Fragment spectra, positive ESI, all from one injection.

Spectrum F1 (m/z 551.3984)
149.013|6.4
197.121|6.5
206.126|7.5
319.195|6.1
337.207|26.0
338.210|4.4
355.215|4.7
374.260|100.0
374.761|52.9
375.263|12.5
Ion formula probably C31H56N2O4P+. This ion alone may not settle the call. (p = 0.77). Retention time: 6.7 min.
Assigned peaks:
m/z 355.215 C18H32N2O3P+

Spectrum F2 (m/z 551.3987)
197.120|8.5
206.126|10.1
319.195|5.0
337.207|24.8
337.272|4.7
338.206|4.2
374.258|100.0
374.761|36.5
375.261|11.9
Ion formula probably C31H56N2O4P+. This ion alone may not settle the call. (p = 0.73). Retention time: 6.8 min.

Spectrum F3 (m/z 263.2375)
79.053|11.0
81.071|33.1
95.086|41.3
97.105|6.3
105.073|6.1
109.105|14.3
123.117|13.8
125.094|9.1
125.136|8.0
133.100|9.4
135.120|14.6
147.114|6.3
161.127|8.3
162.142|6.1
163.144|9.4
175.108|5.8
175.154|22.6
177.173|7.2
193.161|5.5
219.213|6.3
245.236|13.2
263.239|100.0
Ion formula C18H31O+; adduct and structure open. Retention time: 6.8 min.

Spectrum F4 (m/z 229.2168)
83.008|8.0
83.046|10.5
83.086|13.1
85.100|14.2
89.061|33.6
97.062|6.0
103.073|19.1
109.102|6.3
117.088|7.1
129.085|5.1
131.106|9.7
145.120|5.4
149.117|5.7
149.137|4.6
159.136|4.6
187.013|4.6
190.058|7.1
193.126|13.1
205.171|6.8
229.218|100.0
Likely formula C14H28O2 ([M+H]+, ion C14H29O2+). Retention time: 6.8 min.

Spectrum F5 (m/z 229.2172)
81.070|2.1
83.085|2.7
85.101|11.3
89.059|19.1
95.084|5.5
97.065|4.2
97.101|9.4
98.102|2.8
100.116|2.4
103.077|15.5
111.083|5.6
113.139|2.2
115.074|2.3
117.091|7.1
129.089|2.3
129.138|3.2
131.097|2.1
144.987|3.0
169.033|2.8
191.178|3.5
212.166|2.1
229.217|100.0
Ion formula C14H29O2+; adduct and structure open. Retention time: 6.8 min.

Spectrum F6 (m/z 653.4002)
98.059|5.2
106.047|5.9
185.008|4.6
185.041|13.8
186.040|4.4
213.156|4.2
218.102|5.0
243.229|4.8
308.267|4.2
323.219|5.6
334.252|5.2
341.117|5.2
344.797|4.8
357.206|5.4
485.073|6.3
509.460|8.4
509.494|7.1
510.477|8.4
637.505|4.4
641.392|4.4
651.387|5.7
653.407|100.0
Ion formula probably C37H58NaO8+. This ion alone may not settle the call. Retention time: 6.9 min.

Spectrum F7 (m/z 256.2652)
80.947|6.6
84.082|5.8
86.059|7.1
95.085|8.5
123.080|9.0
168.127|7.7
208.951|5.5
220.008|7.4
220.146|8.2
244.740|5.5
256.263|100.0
Ion formula probably C16H34NO+. This scan alone may not settle the call. Retention time: 6.9 min.

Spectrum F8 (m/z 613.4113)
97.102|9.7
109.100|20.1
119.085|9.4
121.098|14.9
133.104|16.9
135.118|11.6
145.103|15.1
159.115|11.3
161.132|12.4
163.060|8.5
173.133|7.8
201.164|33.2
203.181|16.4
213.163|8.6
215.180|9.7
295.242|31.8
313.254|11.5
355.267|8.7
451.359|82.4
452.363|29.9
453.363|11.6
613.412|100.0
Ion formula probably C37H57O7+. (p = 0.55). Retention time: 6.9 min.
Assigned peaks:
m/z 613.412 C37H57O7+ (precursor)
m/z 451.359 C31H47O2+
m/z 355.267 C24H35O2+
m/z 313.254 C22H33O+
m/z 295.242 C22H31+
m/z 215.180 C16H23+
m/z 213.163 C16H21+
m/z 203.181 C15H23+
m/z 201.164 C15H21+
m/z 173.133 C13H17+
m/z 163.060 C6H11O5+
m/z 161.132 C12H17+
m/z 145.103 C11H13+
m/z 135.118 C10H15+
m/z 119.085 C9H11+
m/z 109.100 C8H13+
m/z 97.102 C7H13+

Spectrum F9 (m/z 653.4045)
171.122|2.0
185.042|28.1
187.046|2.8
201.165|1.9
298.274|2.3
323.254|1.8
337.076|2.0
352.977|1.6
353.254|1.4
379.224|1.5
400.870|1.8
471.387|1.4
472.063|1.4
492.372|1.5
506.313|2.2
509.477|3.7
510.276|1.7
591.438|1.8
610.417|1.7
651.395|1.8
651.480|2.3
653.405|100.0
Ion formula probably C37H58NaO8+. This ion alone may not settle the call. (p = 0.78). Retention time: 6.9 min.
Assigned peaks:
m/z 653.405 C37H58NaO8+ (precursor)
m/z 471.387 C31H51O3+
m/z 379.224 C23H32NaO3+
m/z 353.254 C17H37O7+
m/z 323.254 C18H36NaO3+
m/z 201.165 C15H21+
m/z 185.042 C6H10NaO5+

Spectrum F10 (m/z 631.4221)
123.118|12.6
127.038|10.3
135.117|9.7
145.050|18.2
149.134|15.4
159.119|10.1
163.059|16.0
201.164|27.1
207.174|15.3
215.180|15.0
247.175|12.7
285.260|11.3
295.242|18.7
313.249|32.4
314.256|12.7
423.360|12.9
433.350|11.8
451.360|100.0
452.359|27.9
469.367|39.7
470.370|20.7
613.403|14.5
Ion formula probably C37H59O8+. (p = 0.80). Retention time: 6.9 min.
Assigned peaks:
m/z 469.367 C31H49O3+
m/z 451.360 C31H47O2+
m/z 423.360 C30H47O+
m/z 295.242 C22H31+
m/z 285.260 C21H33+
m/z 215.180 C16H23+
m/z 207.174 C14H23O+
m/z 201.164 C15H21+
m/z 163.059 C6H11O5+
m/z 145.050 C6H9O4+
m/z 135.117 C10H15+
m/z 123.118 C9H15+

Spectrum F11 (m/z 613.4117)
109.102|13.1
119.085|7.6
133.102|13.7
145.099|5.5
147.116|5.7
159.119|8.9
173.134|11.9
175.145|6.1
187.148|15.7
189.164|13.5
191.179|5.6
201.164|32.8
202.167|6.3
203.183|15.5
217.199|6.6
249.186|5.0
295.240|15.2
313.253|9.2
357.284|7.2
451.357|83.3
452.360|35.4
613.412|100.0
Ion formula probably C37H57O7+. This ion alone may not settle the call. (p = 0.77). Retention time: 7.0 min.
Assigned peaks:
m/z 613.412 C37H57O7+ (precursor)
m/z 451.357 C31H47O2+
m/z 313.253 C22H33O+
m/z 295.240 C22H31+
m/z 249.186 C16H25O2+
m/z 201.164 C15H21+
m/z 191.179 C14H23+
m/z 189.164 C14H21+
m/z 187.148 C14H19+
m/z 173.134 C13H17+
m/z 147.116 C11H15+
m/z 133.102 C10H13+
m/z 119.085 C9H11+
m/z 109.102 C8H13+

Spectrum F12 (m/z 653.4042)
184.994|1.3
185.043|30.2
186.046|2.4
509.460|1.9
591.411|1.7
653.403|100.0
Ion formula probably C37H58NaO8+. (p = 0.57). Retention time: 7.0 min.

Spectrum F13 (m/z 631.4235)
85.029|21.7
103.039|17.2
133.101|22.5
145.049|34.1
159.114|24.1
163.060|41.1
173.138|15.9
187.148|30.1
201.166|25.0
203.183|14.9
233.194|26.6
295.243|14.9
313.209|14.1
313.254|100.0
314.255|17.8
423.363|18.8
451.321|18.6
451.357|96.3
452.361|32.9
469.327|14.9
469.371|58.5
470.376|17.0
Ion formula probably C37H59O8+. (p = 0.63). Retention time: 7.0 min.
Possible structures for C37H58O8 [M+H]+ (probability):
Palustrisoic acid B, C=C(CCC(C)C1CCC2(C)C3=C(CC(O)C12C)C1(C)CCC(OC(=O)CC(C)(O)CC(=O)O)C(C)(C)C1CC3)C(C)C(=O)O: 0.15
Palustrisoic acid D, C=C(CCC(CO)C1CCC2(C)C3=C(CCC12C)C1(C)CCC(OC(=O)CC(C)(O)CC(=O)O)C(C)(C)C1CC3)C(C)C(=O)O: 0.09
not listed: 0.76
Assigned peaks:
m/z 469.371 C31H49O3+
m/z 451.357 C31H47O2+
m/z 451.321 C30H43O3+
m/z 423.363 C30H47O+
m/z 313.254 C22H33O+
m/z 295.243 C22H31+
m/z 187.148 C14H19+
m/z 163.060 C6H11O5+
m/z 145.049 C6H9O4+
m/z 133.101 C10H13+
m/z 103.039 C4H7O3+
m/z 85.029 C4H5O2+

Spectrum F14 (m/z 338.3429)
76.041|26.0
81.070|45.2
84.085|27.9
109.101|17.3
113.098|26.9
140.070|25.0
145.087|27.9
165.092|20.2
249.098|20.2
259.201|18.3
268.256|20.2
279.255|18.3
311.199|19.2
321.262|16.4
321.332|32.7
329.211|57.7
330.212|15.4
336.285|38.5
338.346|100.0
Ion formula probably C22H44NO+. This scan alone may not settle the call. Retention time: 7.0 min.

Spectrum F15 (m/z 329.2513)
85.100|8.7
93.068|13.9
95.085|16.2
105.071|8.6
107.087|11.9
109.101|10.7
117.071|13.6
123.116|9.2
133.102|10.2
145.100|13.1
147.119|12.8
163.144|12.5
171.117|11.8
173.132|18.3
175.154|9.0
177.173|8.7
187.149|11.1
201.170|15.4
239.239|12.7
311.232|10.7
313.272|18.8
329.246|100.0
Low-mass fragments fit 117.071 C9H9+, 107.087 C8H11+, 105.071 C8H9+. Formula: undetermined. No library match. Retention time: 7.0 min.

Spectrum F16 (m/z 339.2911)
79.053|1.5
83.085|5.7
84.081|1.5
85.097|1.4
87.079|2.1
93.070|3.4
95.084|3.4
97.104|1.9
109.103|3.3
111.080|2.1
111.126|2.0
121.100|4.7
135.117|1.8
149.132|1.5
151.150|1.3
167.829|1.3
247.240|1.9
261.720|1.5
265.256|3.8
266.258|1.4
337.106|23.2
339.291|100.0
Ion formula probably C21H39O3+. Retention time: 7.1 min.

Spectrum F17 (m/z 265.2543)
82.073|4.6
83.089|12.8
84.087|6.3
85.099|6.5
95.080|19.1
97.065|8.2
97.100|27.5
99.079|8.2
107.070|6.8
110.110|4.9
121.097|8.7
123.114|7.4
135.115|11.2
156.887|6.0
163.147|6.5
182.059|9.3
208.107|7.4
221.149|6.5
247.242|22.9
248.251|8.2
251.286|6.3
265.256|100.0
Ion formula C18H33O+; adduct and structure open. This scan alone may not settle the call. Retention time: 7.1 min.

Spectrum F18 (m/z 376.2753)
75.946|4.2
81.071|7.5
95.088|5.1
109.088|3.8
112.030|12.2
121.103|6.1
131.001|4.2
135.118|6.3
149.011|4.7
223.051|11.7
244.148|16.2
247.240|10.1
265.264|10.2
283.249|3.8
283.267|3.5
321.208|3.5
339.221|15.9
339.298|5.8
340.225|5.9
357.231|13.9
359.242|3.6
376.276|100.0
Low-mass fragments fit 135.118 C10H15+, 121.103 C9H13+, 81.071 C6H9+. Formula: undetermined. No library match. Retention time: 7.1 min.

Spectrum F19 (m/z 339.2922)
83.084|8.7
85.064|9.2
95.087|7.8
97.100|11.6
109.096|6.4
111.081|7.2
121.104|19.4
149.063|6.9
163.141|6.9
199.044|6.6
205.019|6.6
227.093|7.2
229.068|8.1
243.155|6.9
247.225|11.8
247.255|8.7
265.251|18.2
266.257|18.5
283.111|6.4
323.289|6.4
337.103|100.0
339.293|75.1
Ion formula C21H39O3+; adduct and structure open. This scan alone may not settle the call. Much of the strong signal is not assigned to this ion. Retention time: 7.1 min.

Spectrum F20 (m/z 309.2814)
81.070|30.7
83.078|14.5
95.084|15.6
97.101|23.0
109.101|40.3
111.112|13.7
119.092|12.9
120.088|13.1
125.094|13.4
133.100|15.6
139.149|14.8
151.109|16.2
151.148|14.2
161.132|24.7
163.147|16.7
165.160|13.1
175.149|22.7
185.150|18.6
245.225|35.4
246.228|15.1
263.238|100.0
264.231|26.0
Likely formula C20H36O2 ([M+H]+, ion C20H37O2+). (p = 0.74). Retention time: 7.1 min.
Assigned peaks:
m/z 263.238 C18H31O+ (loss of C2H6O)
m/z 245.225 C18H29+ (loss of C2H8O2)
m/z 163.147 C12H19+
m/z 161.132 C12H17+
m/z 151.148 C11H19+
m/z 139.149 C10H19+
m/z 133.100 C10H13+
m/z 109.101 C8H13+
m/z 97.101 C7H13+
m/z 81.070 C6H9+

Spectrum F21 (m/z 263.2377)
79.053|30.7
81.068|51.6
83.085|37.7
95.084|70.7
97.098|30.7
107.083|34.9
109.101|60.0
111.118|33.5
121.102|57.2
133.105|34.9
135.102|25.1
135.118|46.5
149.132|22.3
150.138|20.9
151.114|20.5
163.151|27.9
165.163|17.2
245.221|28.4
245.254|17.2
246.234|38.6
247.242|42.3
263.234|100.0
Low-mass fragments fit 135.118 C10H15+, 121.102 C9H13+, 111.118 C8H15+, 109.101 C8H13+, 83.085 C6H11+. Formula: undetermined. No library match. Retention time: 7.2 min.

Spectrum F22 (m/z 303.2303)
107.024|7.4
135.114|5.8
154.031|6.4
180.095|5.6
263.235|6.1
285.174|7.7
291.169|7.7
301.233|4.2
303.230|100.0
Ion formula probably C18H32NaO2+. This scan alone may not settle the call. Retention time: 7.2 min.

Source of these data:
Organism: Homo sapiens
Mass spectrometer: impact
Sample: material: feces; time: day 24; extract: ethanol-water (9:1); method: C18 reverse phase, ESI positive, Maxis Impact HD; clinical group: healthy
Data set: Malawi Legume Study
MassIVE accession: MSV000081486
